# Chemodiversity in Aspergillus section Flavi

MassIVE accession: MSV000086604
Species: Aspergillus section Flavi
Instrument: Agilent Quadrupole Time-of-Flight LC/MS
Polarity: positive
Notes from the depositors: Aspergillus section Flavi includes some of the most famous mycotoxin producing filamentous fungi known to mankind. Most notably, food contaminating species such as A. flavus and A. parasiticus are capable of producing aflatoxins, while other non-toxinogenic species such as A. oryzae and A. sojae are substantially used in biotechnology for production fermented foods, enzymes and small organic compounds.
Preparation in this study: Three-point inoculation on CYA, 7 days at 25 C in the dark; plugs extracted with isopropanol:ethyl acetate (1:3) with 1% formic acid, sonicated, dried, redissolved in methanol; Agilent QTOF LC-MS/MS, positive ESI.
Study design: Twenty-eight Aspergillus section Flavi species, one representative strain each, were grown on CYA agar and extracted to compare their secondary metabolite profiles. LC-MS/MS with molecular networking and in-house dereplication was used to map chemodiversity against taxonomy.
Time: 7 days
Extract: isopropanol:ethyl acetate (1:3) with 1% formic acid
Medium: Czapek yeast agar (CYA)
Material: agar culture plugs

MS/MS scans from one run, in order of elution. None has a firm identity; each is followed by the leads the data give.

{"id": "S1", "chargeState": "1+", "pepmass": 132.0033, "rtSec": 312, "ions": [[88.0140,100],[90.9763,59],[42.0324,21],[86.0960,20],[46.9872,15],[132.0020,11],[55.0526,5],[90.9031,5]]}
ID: Likely salt cluster ion: C3H4NO2Na2+. A better scan would help confirm this. Estimated probability 0.95.

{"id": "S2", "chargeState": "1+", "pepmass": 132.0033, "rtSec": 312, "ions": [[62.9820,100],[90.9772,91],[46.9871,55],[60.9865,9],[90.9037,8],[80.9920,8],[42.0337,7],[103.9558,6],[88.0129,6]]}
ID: Likely inorganic or metal-containing ion. Estimated probability 0.80.

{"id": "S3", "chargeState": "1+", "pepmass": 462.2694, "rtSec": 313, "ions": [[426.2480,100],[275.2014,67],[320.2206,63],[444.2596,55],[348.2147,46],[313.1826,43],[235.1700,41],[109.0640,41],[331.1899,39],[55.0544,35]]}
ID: Losses from the precursor: H2O to 444.2596, 2 H2O to 426.2480. Main product ions: 426.2480 C22H36NO7+, 320.2206 C19H30NO3+. Tentative composition C22H40NO9+. Estimated probability 0.57.

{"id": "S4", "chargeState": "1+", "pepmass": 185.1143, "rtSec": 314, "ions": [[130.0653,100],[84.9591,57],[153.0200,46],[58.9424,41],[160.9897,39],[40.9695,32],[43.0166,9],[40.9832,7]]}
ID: Likely inorganic or metal-containing ion. A better scan would help confirm this. Estimated probability 0.78.

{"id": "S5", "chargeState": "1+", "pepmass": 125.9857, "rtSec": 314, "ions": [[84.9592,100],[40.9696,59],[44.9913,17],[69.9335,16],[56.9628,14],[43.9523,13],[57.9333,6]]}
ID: Likely inorganic or metal-containing ion. Estimated probability 0.80.

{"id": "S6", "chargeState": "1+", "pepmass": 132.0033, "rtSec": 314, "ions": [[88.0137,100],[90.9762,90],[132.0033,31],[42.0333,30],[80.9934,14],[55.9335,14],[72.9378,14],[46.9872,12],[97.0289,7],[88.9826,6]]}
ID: Likely salt cluster ion: C3H4NO2Na2+. A better scan would help confirm this. Estimated probability 0.95.

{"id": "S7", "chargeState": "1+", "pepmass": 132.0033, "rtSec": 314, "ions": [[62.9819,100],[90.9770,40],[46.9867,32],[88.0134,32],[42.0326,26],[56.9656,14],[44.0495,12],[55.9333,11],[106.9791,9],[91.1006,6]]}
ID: Likely inorganic or metal-containing ion. Estimated probability 0.80.

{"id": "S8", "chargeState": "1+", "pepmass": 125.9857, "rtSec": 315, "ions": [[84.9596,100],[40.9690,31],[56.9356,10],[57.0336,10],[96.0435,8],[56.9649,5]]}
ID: Likely inorganic or metal-containing ion. Estimated probability 0.80.

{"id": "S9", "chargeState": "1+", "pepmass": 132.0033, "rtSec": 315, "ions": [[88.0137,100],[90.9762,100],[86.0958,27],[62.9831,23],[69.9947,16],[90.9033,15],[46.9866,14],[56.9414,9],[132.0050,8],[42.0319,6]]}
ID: Likely salt cluster ion: C3H4NO2Na2+. A better scan would help confirm this. Estimated probability 0.95.

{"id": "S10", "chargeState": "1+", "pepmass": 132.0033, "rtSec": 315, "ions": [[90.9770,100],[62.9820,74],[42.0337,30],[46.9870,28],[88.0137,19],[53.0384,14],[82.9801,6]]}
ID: Likely inorganic or metal-containing ion. Estimated probability 0.80.

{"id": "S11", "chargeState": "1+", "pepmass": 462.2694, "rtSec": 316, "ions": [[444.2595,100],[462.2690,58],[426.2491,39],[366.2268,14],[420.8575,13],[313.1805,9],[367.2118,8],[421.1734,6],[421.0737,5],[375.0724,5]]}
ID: Losses from the precursor: H2O to 444.2595, 2 H2O to 426.2491. Candidate ion formulas, none certain: C22H40NO9+ (score 0.88, explains 61%). If right, neutral C22H39NO9, [M+H]+. Under C22H40NO9+: fragment formulas: 444.2595 C22H38NO8+, 426.2491 C22H36NO7+, 366.2268 C20H32NO5+.

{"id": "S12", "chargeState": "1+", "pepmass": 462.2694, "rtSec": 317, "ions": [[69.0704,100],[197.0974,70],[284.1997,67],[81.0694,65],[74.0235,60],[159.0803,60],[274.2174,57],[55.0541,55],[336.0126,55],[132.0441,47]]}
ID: Fragments with one fitting formula: 81.0694 C6H9+, 74.0235 C2H4NO2+, 69.0704 C5H9+, 55.0541 C4H7+.

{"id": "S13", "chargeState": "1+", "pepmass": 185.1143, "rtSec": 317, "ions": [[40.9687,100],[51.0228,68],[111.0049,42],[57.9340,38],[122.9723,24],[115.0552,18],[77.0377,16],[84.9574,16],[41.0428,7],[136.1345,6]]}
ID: Likely inorganic or metal-containing ion. A better scan would help confirm this. Estimated probability 0.78.

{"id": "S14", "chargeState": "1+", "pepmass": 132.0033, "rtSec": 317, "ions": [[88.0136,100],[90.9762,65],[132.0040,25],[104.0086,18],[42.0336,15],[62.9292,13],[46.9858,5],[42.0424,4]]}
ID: Likely inorganic or metal-containing ion. A better scan would help confirm this. Estimated probability 0.78.

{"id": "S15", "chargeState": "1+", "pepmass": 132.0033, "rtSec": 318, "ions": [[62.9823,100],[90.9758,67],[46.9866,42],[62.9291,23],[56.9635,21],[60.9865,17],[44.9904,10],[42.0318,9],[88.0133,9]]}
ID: Likely inorganic or metal-containing ion. Estimated probability 0.80.

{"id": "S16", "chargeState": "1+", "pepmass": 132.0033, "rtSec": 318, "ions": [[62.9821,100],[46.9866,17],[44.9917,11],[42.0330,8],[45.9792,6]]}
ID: Likely inorganic or metal-containing ion. Estimated probability 0.80.

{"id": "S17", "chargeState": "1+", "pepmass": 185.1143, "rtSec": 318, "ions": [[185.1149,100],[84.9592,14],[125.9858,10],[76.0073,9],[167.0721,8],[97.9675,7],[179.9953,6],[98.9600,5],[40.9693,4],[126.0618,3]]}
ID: Likely inorganic or metal-containing ion. A better scan would help confirm this. Estimated probability 0.78.

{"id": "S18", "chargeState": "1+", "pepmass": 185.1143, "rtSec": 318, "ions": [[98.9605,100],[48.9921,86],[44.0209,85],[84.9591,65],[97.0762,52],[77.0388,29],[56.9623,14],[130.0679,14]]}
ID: Likely inorganic or metal-containing ion. A better scan would help confirm this. Estimated probability 0.78.

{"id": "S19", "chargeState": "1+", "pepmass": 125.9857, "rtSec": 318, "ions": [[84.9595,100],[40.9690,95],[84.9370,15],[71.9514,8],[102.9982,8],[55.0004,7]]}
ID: Likely inorganic or metal-containing ion. Estimated probability 0.80.

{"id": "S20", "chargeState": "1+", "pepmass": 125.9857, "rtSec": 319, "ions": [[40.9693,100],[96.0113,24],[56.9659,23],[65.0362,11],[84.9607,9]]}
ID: Likely inorganic or metal-containing ion. Estimated probability 0.80.

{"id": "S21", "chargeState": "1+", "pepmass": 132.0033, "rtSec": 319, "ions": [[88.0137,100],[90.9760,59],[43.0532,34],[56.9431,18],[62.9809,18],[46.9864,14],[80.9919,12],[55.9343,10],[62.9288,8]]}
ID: Likely salt cluster ion: C3H4NO2Na2+. A better scan would help confirm this. Estimated probability 0.95.

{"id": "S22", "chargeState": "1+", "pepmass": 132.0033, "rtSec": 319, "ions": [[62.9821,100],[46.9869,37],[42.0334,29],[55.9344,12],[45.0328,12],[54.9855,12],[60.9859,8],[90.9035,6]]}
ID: Likely inorganic or metal-containing ion. Estimated probability 0.80.

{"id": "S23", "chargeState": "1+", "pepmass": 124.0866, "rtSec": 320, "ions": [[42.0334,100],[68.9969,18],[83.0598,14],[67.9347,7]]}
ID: Tentatively 3,3'-Iminobispropanenitrile, N#CCCNCCC#N (C6H9N3, [M+H]+). A better scan would help confirm this. Estimated probability 0.63.
Ranked candidates for C6H9N3 [M+H]+: 3,3'-Iminobispropanenitrile, N#CCCNCCC#N, p=63% | 2,5-dimethylpyrimidin-4-amine, Cc1ncc(C)c(N)n1, p=14% | 3-aminohexanedinitrile, N#CCCC(N)CC#N, p=3% | something else, p=20%

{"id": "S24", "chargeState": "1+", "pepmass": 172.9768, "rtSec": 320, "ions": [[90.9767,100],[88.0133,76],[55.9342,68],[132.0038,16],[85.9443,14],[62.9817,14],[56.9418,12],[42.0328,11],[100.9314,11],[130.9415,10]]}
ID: Likely inorganic or metal-containing ion. Estimated probability 0.80.

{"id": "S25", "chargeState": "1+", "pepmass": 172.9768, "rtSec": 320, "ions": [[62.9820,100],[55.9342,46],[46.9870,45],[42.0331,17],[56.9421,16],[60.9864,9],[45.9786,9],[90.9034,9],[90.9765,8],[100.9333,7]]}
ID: Likely inorganic or metal-containing ion. Estimated probability 0.80.

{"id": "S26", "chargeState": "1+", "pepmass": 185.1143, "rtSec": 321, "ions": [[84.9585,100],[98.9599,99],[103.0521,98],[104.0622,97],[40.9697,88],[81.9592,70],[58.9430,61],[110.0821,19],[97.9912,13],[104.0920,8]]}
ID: Likely inorganic or metal-containing ion. A better scan would help confirm this. Estimated probability 0.76.

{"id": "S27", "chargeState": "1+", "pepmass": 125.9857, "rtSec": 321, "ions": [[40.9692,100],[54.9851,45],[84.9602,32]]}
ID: Likely inorganic or metal-containing ion. Estimated probability 0.65.

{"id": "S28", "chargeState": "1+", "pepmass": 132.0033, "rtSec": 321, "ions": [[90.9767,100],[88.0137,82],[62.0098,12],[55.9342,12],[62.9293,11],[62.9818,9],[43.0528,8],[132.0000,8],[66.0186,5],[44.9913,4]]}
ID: Likely salt cluster ion: C3H4NO2Na2+. A better scan would help confirm this. Estimated probability 0.95.

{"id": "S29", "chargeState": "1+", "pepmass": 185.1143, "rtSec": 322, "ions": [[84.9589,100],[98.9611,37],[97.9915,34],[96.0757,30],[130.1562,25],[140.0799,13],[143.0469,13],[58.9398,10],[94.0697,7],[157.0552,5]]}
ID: Likely inorganic or metal-containing ion. A better scan would help confirm this. Estimated probability 0.77.

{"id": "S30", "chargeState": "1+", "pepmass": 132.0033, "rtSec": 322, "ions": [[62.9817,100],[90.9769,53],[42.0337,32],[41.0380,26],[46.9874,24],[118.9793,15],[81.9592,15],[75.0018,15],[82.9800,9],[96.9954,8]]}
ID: Likely inorganic or metal-containing ion. Estimated probability 0.80.
